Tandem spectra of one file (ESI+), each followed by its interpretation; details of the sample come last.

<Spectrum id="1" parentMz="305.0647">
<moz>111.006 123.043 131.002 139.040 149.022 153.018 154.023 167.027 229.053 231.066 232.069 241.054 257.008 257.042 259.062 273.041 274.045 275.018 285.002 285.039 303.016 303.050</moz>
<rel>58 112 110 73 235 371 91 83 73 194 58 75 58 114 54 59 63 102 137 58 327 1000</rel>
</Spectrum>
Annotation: Ion formula C15H13O7+; adduct and structure open. A better scan would help confirm this. Elutes at 3.8 min.

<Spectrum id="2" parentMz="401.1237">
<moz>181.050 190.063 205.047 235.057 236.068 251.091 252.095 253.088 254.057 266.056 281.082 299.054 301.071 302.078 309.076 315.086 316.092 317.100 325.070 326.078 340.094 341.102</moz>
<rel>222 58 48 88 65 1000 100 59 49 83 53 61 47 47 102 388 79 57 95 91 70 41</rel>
<ann>"C9H9O4+" "" "" "" "" "C13H15O5+ (C8H6O3 lost)" "" "" "" "" "" "C16H11O6+ (C5H10O2 lost)" "C16H13O6+ (C5H8O2 lost)" "" "C18H13O5+ (C3H8O3 lost)" "C17H15O6+ (C4H6O2 lost)" "" "" "C18H13O6+ (C3H8O2 lost)" "" "" "C19H17O6+ (C2H4O2 lost)"</ann>
</Spectrum>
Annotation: Tentative composition C21H21O8+. Another ion of the same compound would help confirm this. Estimated probability 0.88. Elutes at 3.8 min.

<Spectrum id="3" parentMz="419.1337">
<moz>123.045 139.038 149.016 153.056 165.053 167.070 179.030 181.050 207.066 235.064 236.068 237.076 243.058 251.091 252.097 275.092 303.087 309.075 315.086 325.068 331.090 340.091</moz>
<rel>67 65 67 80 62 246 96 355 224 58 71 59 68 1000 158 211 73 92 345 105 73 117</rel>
<ann>"C7H7O2+" "C7H7O3+" "" "" "" "C9H11O3+" "" "C9H9O4+" "" "" "" "C12H13O5+ (C9H10O4 lost)" "" "C13H15O5+ (C8H8O4 lost)" "" "C15H15O5+ (C6H8O4 lost)" "C16H15O6+ (C5H8O3 lost)" "C18H13O5+ (C3H10O4 lost)" "C17H15O6+ (C4H8O3 lost)" "" "" ""</ann>
</Spectrum>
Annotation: Ion C21H23O9+, likely [M+H]+ of C21H22O9; structure open. Estimated probability 0.84. Elutes at 3.9 min.

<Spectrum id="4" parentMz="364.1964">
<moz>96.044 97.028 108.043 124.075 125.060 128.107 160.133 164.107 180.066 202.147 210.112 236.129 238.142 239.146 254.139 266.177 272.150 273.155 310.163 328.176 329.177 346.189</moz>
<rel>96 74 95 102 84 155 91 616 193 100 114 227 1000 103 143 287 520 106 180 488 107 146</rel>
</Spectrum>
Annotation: Ion C16H30NO8+, likely [M+H]+ of C16H29NO8; structure open. Elutes at 4.0 min.

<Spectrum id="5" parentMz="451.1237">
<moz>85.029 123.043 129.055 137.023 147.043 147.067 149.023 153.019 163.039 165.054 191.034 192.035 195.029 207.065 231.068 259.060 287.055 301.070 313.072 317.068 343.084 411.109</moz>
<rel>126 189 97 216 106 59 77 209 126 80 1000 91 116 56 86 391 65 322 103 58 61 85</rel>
<ann>"C4H5O2+" "C7H7O2+" "C6H9O3+" "C7H5O3+" "C9H7O2+" "" "C8H5O3+" "C7H5O4+" "C9H7O3+" "C9H9O3+" "C10H7O4+" "" "C9H7O5+" "C11H11O4+" "" "C14H11O5+ (C7H12O6 lost)" "C15H11O6+ (C6H12O5 lost)" "C16H13O6+ (C5H10O5 lost)" "" "" "" ""</ann>
</Spectrum>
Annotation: Likely Astilbin, CC1OC(OC2C(=O)c3c(O)cc(O)cc3OC2c2ccc(O)c(O)c2)C(O)C(O)C1O or a close isomer (C21H22O11, [M+H]+). Class: Flavonoids. Estimated probability 0.79. Elutes at 4.0 min.
Possible structures for C21H22O11 [M+H]+ (probability): Astilbin, CC1OC(OC2C(=O)c3c(O)cc(O)cc3OC2c2ccc(O)c(O)c2)C(O)C(O)C1O: 79% | CC1OC(OC2C(=O)c3c(O)ccc(O)c3OC2c2ccc(O)c(O)c2)C(O)C(O)C1O: 3% | something else: 18%

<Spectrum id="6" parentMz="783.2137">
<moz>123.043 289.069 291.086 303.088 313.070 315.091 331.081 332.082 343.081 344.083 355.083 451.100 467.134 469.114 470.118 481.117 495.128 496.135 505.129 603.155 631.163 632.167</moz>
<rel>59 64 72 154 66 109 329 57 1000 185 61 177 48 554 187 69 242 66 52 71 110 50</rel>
<ann>"C7H7O2+" "" "C15H15O6+" "" "C17H13O6+" "C10H19O11+" "C17H15O7+" "" "C18H15O7+" "" "" "" "C25H23O9+" "C24H21O10+" "" "C18H25O15+" "C26H23O10+" "" "" "C25H31O17+ (C13H8O lost)" "C30H31O15+ (C8H8O3 lost)" ""</ann>
</Spectrum>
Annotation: Ion C38H39O18+, likely [M+H]+ of C38H38O18; structure open. Class: Flavonoids. Estimated probability 0.78. Elutes at 4.0 min.
Possible structures for C38H38O18 [M+H]+ (probability): COc1cc(C23Oc4cc(O)cc(O)c4C(c4c(cc(O)c5c4OC(c4ccc(O)c(O)c4)C(O)C5)O2)C3OC2OC(CO)C(O)C(O)C2O)cc(OC)c1O: 21% | COc1cc(C2=C(OC3OC(CO)C(O)C(O)C3O)C(c3c(O)cc(O)c4c3OC(c3ccc(O)c(O)c3)C(O)C4)c3c(O)cc(O)cc3O2)cc(OC)c1O: 10% | something else: 69%

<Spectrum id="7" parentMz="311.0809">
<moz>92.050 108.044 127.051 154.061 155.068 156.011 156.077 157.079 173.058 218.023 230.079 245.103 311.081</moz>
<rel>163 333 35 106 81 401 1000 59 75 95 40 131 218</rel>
<ann>"C6H6N+ from *c1ccc(N)cc1" "C6H6NO+" "" "C6H8N3O2+ from *Nc1cc(OC)nc(OC)n1" "" "C6H6NO2S+ from *S(=O)(=O)c1ccc(N)cc1" "C6H10N3O2+ from *Nc1cc(OC)nc(OC)n1" "" "" "C6H8N3O4S+ from *S(=O)(=O)Nc1cc(OC)nc(OC)n1" "" "C12H13N4O2+ (H2O2S lost)" "precursor"</ann>
</Spectrum>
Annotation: Likely Sulfadimethoxine, COc1cc(NS(=O)(=O)c2ccc(N)cc2)nc(OC)n1 (C12H14N4O4S, [M+H]+). Class: Benzene and substituted derivatives. Estimated probability 0.79. Elutes at 4.3 min.
Possible structures for C12H14N4O4S [M+H]+ (probability): Sulfadimethoxine, COc1cc(NS(=O)(=O)c2ccc(N)cc2)nc(OC)n1: 79% | sulphamoprine, COc1cc(OC)nc(NS(=O)(=O)c2ccc(N)cc2)n1: 9% | Sulfadoxine, COc1ncnc(NS(=O)(=O)c2ccc(N)cc2)c1OC: 5% | something else: 7%

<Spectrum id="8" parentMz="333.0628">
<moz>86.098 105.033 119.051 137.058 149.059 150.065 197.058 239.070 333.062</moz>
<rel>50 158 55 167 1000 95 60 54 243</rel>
<ann>"" "C7H5O+" "" "" "C9H9O2+ (C3H5N4NaO2S lost)" "" "" "" "precursor"</ann>
</Spectrum>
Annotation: Likely Sulfadimethoxine, COc1cc(NS(=O)(=O)c2ccc(N)cc2)nc(OC)n1 (C12H14N4O4S, [M+Na]+). Class: Benzene and substituted derivatives. Another ion of the same compound would help confirm this. Estimated probability 0.74. Elutes at 4.4 min.

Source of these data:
Source given for the study: food metagenome
MS platform: maXis
Preparation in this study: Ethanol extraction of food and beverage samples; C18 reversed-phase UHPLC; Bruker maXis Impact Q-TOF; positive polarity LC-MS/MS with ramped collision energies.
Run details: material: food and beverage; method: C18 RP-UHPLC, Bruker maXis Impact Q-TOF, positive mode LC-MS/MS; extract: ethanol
Title: Global Foodomics dataset 3500
Tags: food
